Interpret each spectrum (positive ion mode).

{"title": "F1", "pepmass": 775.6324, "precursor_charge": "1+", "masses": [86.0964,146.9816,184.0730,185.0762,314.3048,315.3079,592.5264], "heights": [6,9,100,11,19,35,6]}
Best ion formula, uncertain: C43H88N2O7P+. Observed at 27.9 min.
Peak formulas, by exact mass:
  m/z 592.5264 C37H70NO4+ (C6H18NO3P lost)
  m/z 314.3048 C19H40NO2+
  m/z 184.0730 C5H15NO4P+
  m/z 86.0964 C5H12N+

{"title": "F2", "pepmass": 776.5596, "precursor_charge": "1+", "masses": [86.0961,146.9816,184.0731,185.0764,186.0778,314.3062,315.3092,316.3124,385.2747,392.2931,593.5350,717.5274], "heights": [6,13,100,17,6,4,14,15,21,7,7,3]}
Tentatively the lipid PE 40:5 (C45H80NO8P, [M+H-H2O]+). A better scan would help confirm this. Observed at 27.9 min.
Peak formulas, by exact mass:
  m/z 392.2931 C27H38NO+
  m/z 385.2747 C28H35N+•
  m/z 184.0731 C5H15NO4P+
  m/z 86.0961 C5H12N+

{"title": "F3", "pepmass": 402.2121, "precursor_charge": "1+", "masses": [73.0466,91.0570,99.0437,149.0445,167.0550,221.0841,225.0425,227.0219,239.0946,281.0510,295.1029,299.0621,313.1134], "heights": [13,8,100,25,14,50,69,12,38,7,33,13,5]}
Likely siloxane background ion. Observed at 27.9 min.

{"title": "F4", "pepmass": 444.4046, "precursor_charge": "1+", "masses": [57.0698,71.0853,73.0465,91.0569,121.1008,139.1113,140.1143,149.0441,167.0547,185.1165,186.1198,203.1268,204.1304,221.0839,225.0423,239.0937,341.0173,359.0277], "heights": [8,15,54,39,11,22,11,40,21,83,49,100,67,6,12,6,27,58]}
C26H54NO4+; most likely C26H50O4 as [M+NH4]+. No structure assigned. Much of the strong signal is not assigned to this ion. Observed at 27.9 min.

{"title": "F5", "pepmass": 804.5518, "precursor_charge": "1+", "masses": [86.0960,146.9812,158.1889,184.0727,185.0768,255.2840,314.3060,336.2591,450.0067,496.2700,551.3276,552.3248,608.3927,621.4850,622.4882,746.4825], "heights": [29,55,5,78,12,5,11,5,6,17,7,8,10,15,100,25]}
Best ion formula, uncertain: C46H79NO8P+. Observed at 27.9 min.

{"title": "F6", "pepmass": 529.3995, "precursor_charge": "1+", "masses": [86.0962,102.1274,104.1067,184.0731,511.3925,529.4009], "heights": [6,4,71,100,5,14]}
Candidate ion formulas, none certain: C32H53N2O4+, score 0.89; C25H58N2O7P+, score 0.11. Under C32H53N2O4+: main product ions: 104.1067 C5H14NO+, 86.0962 C5H12N+. Observed at 28.0 min.

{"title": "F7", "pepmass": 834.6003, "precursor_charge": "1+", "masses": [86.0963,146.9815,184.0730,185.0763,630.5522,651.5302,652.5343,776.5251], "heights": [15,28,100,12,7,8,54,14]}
[M+H]+ of PC 40:6, C48H84NO8P. A better scan would help confirm this. Observed at 28.0 min.
Peak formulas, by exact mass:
  m/z 651.5302 C36H76O7P+ (C12H9NO lost)
  m/z 184.0730 C5H15NO4P+
  m/z 86.0963 C5H12N+

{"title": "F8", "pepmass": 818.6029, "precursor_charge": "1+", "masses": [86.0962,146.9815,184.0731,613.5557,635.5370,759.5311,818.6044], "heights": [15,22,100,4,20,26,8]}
C48H85NO7P+; most likely C48H84NO7P as [M+H]+. No structure assigned. Observed at 28.1 min.
Peak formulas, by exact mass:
  m/z 818.6044 precursor
  m/z 759.5311 C45H76O7P+ (C3H9N lost)
  m/z 184.0731 C5H15NO4P+
  m/z 86.0962 C5H12N+

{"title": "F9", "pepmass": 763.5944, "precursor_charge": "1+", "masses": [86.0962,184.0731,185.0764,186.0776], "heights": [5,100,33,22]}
Best ion formula, uncertain: C41H84N2O8P+. Observed at 28.1 min.
Peak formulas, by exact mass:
  m/z 184.0731 C5H15NO4P+
  m/z 86.0962 C5H12N+

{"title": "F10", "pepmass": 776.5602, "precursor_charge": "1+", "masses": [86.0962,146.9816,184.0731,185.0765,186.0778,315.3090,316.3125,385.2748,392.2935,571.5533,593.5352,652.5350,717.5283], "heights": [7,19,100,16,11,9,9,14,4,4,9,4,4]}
Best ion formula, uncertain: C45H79NO7P+. A better scan would help confirm this. Observed at 28.1 min.
Peak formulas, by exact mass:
  m/z 385.2748 C28H35N+•
  m/z 184.0731 C5H15NO4P+
  m/z 86.0962 C5H12N+

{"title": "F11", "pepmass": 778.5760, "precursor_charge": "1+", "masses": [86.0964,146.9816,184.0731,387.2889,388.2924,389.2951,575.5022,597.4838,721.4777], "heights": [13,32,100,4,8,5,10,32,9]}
Likely the lipid PE O-40:6 (C45H80NO7P, [M+H]+). A better scan would help confirm this. Observed at 28.1 min.
Peak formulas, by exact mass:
  m/z 575.5022 C37H67O4+
  m/z 184.0731 C5H15NO4P+
  m/z 86.0964 C5H12N+

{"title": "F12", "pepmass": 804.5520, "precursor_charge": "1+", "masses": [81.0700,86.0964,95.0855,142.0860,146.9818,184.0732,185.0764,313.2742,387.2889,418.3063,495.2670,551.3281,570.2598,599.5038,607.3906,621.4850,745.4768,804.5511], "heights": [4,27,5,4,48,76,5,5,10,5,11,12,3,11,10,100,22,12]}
Best ion formula, uncertain: C44H80NNaO8P+. Observed at 28.1 min.
Peak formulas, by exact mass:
  m/z 804.5511 precursor
  m/z 745.4768 C41H71NaO8P+ (C3H9N lost)
  m/z 387.2889 C25H39O3+
  m/z 146.9818 C2H5NaO4P+
  m/z 142.0860 C7H12NO2+
  m/z 95.0855 C7H11+
  m/z 86.0964 C5H12N+

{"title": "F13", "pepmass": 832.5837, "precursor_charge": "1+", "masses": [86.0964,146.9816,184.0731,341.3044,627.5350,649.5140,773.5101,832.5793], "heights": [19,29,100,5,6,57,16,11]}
Best ion formula, uncertain: C46H84NNaO8P+. Observed at 28.2 min.
Peak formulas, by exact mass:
  m/z 832.5793 precursor
  m/z 341.3044 C21H41O3+
  m/z 146.9816 C2H5NaO4P+
  m/z 86.0964 C5H12N+

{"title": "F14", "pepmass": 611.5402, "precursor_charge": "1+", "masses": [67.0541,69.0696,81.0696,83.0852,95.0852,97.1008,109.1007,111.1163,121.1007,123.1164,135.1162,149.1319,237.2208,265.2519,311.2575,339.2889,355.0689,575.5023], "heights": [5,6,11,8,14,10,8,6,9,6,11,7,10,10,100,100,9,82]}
Best ion formula, uncertain: C41H71O3+. A better scan would help confirm this. Observed at 28.2 min.
Peak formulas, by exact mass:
  m/z 339.2889 C21H39O3+
  m/z 311.2575 C19H35O3+
  m/z 265.2519 C18H33O+
  m/z 237.2208 C16H29O+
  m/z 149.1319 C11H17+
  m/z 135.1162 C10H15+
  m/z 123.1164 C9H15+
  m/z 121.1007 C9H13+
  m/z 111.1163 C8H15+
  m/z 109.1007 C8H13+
  m/z 97.1008 C7H13+
  m/z 95.0852 C7H11+
  m/z 83.0852 C6H11+
  m/z 81.0696 C6H9+
  m/z 69.0696 C5H9+
  m/z 67.0541 C5H7+

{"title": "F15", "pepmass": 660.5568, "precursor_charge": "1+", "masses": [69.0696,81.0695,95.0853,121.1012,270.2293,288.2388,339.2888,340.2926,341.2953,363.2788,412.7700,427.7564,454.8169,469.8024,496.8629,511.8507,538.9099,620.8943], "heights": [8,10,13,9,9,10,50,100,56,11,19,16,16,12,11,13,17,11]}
Composition C41H74NO5+; not identified further. Much of the strong signal is not assigned to this ion. Observed at 28.2 min.

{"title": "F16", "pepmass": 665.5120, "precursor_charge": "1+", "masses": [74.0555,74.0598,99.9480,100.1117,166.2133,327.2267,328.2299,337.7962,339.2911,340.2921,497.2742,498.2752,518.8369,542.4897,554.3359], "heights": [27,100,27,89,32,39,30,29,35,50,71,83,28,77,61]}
Composition C41H70NaO5+; not identified further. This ion alone may not settle the call. Much of the strong signal is not assigned to this ion. Observed at 28.2 min.

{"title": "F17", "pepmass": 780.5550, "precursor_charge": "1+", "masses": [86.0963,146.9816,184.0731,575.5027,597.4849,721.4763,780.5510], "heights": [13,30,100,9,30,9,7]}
Likely the lipid PC 36:5 (C44H78NO8P, [M+H]+). Observed at 28.3 min.
Peak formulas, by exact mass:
  m/z 780.5510 precursor
  m/z 721.4763 C41H70O8P+ (C3H9N lost)
  m/z 575.5027 C37H67O4+
  m/z 184.0731 C5H15NO4P+
  m/z 86.0963 C5H12N+

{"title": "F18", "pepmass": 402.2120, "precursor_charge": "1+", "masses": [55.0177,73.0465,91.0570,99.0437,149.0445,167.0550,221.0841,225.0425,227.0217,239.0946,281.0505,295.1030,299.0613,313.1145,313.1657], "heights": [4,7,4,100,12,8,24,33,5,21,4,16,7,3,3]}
Likely siloxane background ion. Observed at 28.3 min.

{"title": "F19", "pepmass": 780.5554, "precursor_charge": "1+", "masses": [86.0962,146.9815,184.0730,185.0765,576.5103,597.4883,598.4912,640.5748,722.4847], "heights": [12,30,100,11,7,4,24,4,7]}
Likely the lipid PC 36:5 (C44H78NO8P, [M+H]+). A better scan would help confirm this. Observed at 28.3 min.
Peak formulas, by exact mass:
  m/z 184.0730 C5H15NO4P+
  m/z 86.0962 C5H12N+

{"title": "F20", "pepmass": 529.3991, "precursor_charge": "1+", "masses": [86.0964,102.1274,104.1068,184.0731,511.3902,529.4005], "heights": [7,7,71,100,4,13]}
Candidate ion formulas, none certain: C32H53N2O4+, score 0.77. Under C32H53N2O4+: main product ions: 104.1068 C5H14NO+, 102.1274 C6H16N+, 86.0964 C5H12N+. Observed at 28.4 min.

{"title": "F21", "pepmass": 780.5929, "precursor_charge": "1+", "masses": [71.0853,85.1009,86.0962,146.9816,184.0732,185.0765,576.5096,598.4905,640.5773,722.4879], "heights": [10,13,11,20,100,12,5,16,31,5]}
Best ion formula, uncertain: C45H83NO7P+. Observed at 28.4 min.
Peak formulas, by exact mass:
  m/z 640.5773 C39H79NO3P+ (C6H4O4 lost)
  m/z 576.5096 C33H71NO4P+
  m/z 184.0732 C5H15NO4P+
  m/z 86.0962 C5H12N+
  m/z 85.1009 C6H13+
  m/z 71.0853 C5H11+

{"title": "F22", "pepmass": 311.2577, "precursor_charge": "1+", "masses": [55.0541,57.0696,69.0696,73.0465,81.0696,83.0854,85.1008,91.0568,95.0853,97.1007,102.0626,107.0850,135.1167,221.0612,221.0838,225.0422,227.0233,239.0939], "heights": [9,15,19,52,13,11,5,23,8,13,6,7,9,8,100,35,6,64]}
Composition C19H35O3+; not identified further. Much of the strong signal is not assigned to this ion. Observed at 28.4 min.

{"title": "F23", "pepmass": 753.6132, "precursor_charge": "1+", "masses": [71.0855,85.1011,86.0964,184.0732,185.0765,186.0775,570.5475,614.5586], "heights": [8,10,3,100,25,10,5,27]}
Small ions: 85.1011 C6H13+, 71.0855 C5H11+. Observed at 28.5 min.

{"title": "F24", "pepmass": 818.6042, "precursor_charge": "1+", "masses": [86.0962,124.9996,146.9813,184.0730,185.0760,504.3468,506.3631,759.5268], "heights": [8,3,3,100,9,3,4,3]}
C48H85NO7P+; most likely C48H84NO7P as [M+H]+. No structure assigned. Observed at 28.5 min.
Peak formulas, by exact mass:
  m/z 184.0730 C5H15NO4P+
  m/z 86.0962 C5H12N+

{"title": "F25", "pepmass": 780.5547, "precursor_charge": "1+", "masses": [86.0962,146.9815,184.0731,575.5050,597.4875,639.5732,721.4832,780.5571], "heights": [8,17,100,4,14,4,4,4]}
Likely the lipid PC 36:5 (C44H78NO8P, [M+H]+). Observed at 28.5 min.
Peak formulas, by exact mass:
  m/z 780.5571 precursor
  m/z 597.4875 C39H65O4+ (C5H14NO4P lost)
  m/z 184.0731 C5H15NO4P+
  m/z 86.0962 C5H12N+

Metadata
Organism or sample type: Homo sapiens
Mass spectrometer: Orbitrap Eclipse
Preparation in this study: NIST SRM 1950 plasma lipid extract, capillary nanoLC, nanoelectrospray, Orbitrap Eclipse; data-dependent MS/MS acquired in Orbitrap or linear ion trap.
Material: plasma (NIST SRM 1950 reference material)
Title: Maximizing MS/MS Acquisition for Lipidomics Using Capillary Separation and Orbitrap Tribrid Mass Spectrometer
